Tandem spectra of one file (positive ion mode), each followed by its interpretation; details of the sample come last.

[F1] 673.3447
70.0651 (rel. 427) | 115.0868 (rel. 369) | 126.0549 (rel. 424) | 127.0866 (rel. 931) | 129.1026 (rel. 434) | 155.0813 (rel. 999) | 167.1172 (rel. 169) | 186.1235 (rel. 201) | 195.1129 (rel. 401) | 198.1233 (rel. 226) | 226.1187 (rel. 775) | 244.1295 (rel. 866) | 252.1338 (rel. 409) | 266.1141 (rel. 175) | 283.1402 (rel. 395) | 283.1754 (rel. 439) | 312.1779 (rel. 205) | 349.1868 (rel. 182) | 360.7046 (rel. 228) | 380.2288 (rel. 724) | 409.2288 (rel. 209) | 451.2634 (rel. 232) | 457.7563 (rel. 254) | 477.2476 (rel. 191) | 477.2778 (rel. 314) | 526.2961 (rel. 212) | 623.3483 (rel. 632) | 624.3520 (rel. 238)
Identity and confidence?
Fragments with one fitting formula: 115.0868 C5H11N2O+, 70.0651 C4H8N+. It comes off at 166 s.

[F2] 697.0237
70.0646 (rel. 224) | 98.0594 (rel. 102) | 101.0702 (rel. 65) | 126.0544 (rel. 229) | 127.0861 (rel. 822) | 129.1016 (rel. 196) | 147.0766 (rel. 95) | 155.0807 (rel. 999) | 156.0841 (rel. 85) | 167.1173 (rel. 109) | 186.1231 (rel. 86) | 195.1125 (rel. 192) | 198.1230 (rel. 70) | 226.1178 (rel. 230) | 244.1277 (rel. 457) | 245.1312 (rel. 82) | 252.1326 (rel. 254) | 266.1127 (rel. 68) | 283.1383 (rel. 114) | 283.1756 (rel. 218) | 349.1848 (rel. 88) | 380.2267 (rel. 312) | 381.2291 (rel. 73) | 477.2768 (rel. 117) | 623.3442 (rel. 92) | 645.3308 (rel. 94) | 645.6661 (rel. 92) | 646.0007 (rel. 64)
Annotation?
Fragments with one fitting formula: 147.0766 C5H11N2O3+, 70.0646 C4H8N+. It comes off at 158 s.

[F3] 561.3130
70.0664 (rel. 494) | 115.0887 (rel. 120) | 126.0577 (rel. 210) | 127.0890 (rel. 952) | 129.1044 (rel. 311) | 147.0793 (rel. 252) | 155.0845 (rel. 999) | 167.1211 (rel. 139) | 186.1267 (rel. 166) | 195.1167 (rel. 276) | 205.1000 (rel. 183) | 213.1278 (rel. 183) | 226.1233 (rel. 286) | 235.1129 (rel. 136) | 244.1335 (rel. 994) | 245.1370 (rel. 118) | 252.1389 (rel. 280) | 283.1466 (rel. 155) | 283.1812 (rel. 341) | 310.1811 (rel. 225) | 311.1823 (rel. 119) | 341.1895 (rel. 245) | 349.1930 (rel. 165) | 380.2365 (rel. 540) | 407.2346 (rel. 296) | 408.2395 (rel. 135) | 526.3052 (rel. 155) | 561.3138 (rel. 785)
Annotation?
Fragments with one fitting formula: 70.0664 C4H8N+. It comes off at 153 s.

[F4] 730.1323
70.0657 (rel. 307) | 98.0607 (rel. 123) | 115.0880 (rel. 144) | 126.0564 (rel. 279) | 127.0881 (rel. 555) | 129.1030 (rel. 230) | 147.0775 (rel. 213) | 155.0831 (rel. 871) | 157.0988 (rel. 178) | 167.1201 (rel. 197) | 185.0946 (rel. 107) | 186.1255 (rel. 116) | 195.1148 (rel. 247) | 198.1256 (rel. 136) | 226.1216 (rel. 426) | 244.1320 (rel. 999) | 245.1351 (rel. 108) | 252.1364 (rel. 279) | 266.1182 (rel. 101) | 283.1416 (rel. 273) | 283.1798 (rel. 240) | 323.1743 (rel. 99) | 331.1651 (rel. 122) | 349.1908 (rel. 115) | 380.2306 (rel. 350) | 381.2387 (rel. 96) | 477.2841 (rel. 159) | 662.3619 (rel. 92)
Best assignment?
Fragments with one fitting formula: 126.0564 C6H8NO2+, 115.0880 C5H11N2O+, 70.0657 C4H8N+. It comes off at 169 s.

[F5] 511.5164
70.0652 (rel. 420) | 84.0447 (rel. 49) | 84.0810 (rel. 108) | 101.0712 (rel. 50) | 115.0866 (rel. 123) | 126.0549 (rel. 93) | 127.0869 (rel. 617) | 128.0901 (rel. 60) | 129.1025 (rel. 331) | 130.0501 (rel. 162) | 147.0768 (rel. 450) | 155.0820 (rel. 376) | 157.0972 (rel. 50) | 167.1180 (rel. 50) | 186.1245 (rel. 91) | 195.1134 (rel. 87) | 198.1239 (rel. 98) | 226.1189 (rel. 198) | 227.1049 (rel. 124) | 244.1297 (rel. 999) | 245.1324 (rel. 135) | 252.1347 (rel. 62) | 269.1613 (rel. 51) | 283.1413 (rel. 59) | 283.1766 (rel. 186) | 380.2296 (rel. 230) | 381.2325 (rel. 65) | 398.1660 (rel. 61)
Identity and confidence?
Fragments with one fitting formula: 147.0768 C5H11N2O3+, 130.0501 C5H8NO3+, 115.0866 C5H11N2O+, 84.0810 C5H10N+, 70.0652 C4H8N+. It comes off at 143 s.

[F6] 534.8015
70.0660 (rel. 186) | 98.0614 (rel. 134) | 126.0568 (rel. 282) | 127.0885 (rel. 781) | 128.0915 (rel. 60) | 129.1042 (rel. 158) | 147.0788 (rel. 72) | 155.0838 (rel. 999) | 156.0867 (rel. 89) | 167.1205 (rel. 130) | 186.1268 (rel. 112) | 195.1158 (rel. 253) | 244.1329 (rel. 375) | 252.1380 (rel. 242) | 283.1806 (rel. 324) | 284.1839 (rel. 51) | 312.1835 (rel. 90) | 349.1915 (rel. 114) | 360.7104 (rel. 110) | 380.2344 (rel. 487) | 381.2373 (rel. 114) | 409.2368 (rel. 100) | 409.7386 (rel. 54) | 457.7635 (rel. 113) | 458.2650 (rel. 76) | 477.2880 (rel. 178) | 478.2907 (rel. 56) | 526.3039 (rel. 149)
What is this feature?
Fragments with one fitting formula: 98.0614 C5H8NO+, 70.0660 C4H8N+. It comes off at 151 s.

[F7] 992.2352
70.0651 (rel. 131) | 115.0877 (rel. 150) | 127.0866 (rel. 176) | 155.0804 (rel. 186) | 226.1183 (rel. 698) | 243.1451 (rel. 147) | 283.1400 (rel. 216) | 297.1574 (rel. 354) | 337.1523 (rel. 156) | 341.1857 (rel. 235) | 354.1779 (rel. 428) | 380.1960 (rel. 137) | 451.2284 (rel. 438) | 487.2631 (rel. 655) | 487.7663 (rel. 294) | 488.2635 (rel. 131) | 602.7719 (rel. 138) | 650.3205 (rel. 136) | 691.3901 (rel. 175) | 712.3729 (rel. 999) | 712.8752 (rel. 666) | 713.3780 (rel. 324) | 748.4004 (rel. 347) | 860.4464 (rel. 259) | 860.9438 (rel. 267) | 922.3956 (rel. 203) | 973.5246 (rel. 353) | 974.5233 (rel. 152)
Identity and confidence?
Fragments with one fitting formula: 115.0877 C5H11N2O+, 70.0651 C4H8N+. It comes off at 185 s.

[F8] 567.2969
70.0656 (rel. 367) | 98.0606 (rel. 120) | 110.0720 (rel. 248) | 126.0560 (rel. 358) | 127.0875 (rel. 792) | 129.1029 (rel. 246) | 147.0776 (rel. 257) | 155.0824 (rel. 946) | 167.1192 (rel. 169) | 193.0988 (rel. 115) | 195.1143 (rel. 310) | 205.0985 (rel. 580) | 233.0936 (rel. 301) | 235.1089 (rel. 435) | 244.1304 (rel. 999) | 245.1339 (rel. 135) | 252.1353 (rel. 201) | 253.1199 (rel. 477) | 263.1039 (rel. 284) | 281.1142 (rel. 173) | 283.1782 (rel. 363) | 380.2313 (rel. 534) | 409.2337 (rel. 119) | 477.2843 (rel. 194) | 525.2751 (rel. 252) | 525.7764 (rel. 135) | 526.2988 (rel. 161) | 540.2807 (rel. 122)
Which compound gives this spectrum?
Fragments with one fitting formula: 167.1192 C9H15N2O+, 126.0560 C6H8NO2+, 70.0656 C4H8N+. It comes off at 148 s.

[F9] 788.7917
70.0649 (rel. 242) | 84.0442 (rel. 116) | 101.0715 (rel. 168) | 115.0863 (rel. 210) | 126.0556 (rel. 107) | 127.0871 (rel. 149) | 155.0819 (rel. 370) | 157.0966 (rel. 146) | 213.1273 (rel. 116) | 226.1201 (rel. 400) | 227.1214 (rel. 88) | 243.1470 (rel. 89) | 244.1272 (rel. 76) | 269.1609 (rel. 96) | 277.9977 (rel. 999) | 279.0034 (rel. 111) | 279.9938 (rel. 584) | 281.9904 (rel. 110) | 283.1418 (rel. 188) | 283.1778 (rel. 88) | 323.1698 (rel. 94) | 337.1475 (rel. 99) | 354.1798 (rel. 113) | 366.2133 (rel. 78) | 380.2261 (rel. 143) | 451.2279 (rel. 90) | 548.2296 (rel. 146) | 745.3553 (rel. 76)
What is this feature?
Fragments with one fitting formula: 115.0863 C5H11N2O+, 101.0715 C4H9N2O+, 84.0442 C4H6NO+, 70.0649 C4H8N+. It comes off at 186 s.

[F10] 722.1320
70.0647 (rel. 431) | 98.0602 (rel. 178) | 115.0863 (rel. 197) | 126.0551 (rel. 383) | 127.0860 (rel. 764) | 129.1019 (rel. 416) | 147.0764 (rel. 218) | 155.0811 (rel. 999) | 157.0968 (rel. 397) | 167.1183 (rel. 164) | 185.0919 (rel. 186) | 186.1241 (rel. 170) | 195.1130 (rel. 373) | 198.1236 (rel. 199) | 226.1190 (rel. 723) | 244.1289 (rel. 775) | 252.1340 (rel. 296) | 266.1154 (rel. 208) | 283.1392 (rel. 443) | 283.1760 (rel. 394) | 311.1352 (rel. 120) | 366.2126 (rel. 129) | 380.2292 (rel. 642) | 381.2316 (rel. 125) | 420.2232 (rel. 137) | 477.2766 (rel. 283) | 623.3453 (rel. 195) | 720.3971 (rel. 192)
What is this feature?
Fragments with one fitting formula: 147.0764 C5H11N2O3+, 115.0863 C5H11N2O+, 70.0647 C4H8N+. It comes off at 166 s.

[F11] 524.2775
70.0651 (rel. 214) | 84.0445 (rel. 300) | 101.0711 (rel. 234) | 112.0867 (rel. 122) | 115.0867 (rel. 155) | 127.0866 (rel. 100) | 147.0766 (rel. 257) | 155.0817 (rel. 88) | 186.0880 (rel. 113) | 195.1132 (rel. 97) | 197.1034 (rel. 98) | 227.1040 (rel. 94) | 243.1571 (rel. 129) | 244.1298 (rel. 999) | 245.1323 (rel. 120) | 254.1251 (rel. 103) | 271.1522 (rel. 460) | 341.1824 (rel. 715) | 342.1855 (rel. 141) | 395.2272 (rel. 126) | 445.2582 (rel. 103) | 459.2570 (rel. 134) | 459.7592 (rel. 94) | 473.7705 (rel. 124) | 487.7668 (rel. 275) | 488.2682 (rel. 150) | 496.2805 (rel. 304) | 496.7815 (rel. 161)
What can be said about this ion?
Precursor loses CO to 496.2805. Fragments with one fitting formula: 147.0766 C5H11N2O3+, 115.0867 C5H11N2O+, 112.0867 C5H10N3+, 101.0711 C4H9N2O+, 84.0445 C4H6NO+, 70.0651 C4H8N+. It comes off at 143 s.

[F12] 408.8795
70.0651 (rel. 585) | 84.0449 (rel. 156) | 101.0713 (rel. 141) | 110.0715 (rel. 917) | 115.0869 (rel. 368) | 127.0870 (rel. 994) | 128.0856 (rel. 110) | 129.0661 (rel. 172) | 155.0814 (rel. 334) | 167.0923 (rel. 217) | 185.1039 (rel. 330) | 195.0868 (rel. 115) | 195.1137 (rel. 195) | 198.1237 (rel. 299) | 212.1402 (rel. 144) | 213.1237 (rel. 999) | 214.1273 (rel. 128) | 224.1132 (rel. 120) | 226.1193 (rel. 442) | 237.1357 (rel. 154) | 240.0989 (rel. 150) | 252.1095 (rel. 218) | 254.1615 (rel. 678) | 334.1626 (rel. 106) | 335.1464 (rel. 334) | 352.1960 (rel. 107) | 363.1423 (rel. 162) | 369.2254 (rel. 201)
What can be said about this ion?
Fragments with one fitting formula: 129.0661 C5H9N2O2+, 115.0869 C5H11N2O+, 101.0713 C4H9N2O+, 84.0449 C4H6NO+, 70.0651 C4H8N+. It comes off at 144 s.

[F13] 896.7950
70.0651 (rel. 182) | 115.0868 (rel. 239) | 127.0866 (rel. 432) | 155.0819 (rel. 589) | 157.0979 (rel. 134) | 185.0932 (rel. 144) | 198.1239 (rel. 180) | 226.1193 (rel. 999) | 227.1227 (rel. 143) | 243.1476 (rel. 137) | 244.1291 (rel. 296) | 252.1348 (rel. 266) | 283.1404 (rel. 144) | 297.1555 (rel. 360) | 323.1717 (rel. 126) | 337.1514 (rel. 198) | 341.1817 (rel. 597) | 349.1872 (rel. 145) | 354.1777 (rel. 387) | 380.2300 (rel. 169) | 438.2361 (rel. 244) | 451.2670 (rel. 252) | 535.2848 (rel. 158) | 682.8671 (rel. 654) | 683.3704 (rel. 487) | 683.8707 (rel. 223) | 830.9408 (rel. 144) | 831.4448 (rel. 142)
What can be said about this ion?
Fragments with one fitting formula: 115.0868 C5H11N2O+, 70.0651 C4H8N+. It comes off at 177 s.

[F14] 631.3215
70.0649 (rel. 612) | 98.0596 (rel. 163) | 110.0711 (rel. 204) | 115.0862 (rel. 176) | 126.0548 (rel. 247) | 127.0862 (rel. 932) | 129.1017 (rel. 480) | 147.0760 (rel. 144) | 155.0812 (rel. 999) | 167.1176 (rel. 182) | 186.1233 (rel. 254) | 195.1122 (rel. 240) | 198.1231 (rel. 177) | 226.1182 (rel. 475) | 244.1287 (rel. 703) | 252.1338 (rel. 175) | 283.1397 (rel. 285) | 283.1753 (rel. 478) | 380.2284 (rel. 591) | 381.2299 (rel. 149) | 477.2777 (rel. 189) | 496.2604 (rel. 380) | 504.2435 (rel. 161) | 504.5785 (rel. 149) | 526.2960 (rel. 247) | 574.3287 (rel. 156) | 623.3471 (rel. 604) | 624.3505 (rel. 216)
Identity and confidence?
Fragments with one fitting formula: 147.0760 C5H11N2O3+, 115.0862 C5H11N2O+, 110.0711 C5H8N3+, 70.0649 C4H8N+. It comes off at 156 s.

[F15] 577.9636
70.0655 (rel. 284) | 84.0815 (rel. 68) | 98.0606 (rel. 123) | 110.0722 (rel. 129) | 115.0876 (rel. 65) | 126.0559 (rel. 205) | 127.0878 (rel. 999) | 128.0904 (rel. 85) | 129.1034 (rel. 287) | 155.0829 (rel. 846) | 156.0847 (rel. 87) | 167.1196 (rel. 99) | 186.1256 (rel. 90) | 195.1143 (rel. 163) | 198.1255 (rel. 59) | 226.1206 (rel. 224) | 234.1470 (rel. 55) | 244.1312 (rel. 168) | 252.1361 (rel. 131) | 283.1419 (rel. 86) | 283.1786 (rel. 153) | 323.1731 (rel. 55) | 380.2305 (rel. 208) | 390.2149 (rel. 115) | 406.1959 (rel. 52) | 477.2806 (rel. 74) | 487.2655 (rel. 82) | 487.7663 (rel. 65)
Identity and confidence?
Fragments with one fitting formula: 167.1196 C9H15N2O+, 129.1034 C6H13N2O+, 126.0559 C6H8NO2+, 115.0876 C5H11N2O+, 84.0815 C5H10N+, 70.0655 C4H8N+. It comes off at 150 s.

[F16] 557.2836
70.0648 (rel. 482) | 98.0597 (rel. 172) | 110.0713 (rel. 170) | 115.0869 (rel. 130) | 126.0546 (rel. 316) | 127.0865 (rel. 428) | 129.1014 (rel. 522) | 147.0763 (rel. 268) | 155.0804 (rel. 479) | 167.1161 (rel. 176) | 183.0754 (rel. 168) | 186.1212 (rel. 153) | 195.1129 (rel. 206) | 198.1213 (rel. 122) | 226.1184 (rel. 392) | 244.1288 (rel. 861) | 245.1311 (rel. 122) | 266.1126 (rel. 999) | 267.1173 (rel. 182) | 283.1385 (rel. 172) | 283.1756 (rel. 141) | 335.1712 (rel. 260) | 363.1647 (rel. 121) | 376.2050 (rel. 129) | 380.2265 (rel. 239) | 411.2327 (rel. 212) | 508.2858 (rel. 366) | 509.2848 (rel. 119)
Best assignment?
Fragments with one fitting formula: 147.0763 C5H11N2O3+, 115.0869 C5H11N2O+, 70.0648 C4H8N+. It comes off at 159 s.

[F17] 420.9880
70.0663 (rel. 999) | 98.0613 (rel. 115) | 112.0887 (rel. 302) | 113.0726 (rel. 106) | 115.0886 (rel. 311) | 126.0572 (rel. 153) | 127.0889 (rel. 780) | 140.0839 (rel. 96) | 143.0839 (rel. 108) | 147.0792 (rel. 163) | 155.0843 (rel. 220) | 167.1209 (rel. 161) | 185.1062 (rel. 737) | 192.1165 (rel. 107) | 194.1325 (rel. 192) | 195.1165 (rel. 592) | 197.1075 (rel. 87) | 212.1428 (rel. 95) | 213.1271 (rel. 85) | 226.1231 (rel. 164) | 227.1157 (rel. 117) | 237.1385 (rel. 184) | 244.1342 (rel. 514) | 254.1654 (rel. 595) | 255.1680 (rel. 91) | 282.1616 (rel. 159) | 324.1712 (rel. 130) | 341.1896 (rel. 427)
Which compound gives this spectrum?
Fragments with one fitting formula: 98.0613 C5H8NO+, 70.0663 C4H8N+. It comes off at 152 s.

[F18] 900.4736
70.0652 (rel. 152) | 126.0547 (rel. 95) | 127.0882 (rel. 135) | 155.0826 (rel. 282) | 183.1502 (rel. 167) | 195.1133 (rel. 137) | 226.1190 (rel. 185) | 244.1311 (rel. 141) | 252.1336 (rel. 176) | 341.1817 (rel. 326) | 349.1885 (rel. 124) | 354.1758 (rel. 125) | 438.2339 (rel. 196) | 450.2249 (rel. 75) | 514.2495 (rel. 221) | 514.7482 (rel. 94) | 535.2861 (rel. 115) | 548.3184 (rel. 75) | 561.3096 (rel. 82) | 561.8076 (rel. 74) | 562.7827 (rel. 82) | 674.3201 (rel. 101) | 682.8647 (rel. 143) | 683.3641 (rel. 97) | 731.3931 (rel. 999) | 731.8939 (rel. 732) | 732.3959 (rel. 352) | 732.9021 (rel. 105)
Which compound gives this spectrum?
Fragments with one fitting formula: 70.0652 C4H8N+. It comes off at 191 s.

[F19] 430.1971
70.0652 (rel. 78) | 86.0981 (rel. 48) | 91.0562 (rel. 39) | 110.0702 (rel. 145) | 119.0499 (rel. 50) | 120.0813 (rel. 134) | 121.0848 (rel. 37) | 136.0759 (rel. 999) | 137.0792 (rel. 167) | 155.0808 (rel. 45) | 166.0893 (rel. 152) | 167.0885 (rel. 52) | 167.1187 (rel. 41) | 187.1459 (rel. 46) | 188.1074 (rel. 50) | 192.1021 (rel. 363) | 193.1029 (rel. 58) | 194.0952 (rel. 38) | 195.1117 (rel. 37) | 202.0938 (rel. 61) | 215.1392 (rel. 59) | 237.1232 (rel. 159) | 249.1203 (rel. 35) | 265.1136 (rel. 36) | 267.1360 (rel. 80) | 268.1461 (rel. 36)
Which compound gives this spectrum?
[M+H]+ of C22H27N3O6; probably Tyr-Thr-Phe, CC(O)C(NC(=O)C(N)Cc1ccc(O)cc1)C(=O)NC(Cc1ccccc1)C(=O)O or a near isomer. Confidence 0.72. It comes off at 191 s.
Peaks: 267.1360 = C13H19N2O4+; 237.1232 = C12H17N2O3+; 215.1392 = C10H19N2O3+; 192.1021 = C11H14NO2+; 188.1074 = C12H14NO+; 187.1459 = C9H19N2O2+; 167.1187 = C9H15N2O+; 136.0759 = C8H10NO+; 120.0813 = C8H10N+; 119.0499 = C8H7O+; 70.0652 = C4H8N+
Structure candidates for C22H27N3O6 [M+H]+, most likely first: Tyr-Thr-Phe, CC(O)C(NC(=O)C(N)Cc1ccc(O)cc1)C(=O)NC(Cc1ccccc1)C(=O)O: 0.72; other: 0.28

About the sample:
Source: Homo sapiens
MS platform: maXis
Method: Vials
Extract: methanol
Material: saliva
Time: time point 7
Title: SEED - Saliva Metabolomics
